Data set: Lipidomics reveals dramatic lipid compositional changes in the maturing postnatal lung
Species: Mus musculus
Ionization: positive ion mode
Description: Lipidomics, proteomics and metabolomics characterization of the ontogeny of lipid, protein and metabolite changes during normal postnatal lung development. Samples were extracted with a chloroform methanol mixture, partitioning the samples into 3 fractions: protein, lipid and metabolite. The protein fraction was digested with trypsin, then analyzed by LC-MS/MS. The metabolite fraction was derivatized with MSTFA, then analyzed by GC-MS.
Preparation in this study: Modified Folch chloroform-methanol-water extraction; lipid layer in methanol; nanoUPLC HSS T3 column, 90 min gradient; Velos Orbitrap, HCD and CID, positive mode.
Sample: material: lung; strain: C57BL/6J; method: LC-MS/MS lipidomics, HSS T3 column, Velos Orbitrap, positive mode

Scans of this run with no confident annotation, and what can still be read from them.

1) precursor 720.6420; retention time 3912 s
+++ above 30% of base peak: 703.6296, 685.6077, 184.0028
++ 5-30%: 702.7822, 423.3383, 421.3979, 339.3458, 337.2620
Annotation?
Best ion formula, uncertain: C45H86NO5+.

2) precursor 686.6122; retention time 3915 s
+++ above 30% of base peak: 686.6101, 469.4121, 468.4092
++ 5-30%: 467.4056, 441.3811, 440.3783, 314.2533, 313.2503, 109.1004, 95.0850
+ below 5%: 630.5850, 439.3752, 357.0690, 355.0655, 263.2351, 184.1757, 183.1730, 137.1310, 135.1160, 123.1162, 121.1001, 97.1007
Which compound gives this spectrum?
By mass alone: 137.1310 C10H17+, 135.1160 C10H15+, 123.1162 C9H15+, 121.1001 C9H13+, 109.1004 C8H13+, 97.1007 C7H13+, 95.0850 C7H11+.

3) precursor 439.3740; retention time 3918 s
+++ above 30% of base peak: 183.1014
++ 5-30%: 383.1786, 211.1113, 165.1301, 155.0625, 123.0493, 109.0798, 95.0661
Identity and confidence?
Best ion formula, uncertain: C27H51O4+. Likely class: Glycerolipids. This scan alone may not settle the call.
Peaks:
183.1014: C10H15O3+

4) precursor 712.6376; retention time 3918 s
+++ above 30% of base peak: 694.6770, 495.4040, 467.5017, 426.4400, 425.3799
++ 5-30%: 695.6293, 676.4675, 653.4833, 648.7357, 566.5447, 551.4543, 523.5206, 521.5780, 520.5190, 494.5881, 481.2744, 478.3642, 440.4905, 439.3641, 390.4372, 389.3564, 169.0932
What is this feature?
Best ion formula, uncertain: C43H86NO6+.

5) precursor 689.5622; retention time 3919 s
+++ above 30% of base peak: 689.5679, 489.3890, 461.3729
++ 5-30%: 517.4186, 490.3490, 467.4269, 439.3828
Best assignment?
Best ion formula, uncertain: C41H78NaO6+.
Peaks:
689.5679: precursor
517.4186: C31H58NaO4+
489.3890: C29H54NaO4+

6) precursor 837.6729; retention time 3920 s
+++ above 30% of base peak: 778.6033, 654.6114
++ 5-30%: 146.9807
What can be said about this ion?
Likely the lipid SM 42:1;O2 (C47H95N2O6P, [M+Na]+).
Peaks:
778.6033: C44H86NNaO6P+
146.9807: C2H5NaO4P+

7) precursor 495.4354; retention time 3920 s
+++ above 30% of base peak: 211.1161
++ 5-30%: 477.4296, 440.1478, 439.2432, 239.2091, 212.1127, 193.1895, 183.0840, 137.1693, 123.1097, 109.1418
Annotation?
Composition C31H59O4+; not identified further. This scan alone may not settle the call. Much of the strong signal is not assigned to this ion.

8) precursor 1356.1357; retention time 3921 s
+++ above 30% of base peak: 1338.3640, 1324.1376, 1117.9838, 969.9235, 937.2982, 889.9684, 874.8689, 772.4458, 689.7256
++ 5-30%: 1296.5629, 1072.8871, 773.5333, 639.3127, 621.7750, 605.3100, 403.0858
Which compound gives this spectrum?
Composition C82H156NaO12+; not identified further. Another ion of the same compound would help confirm this.
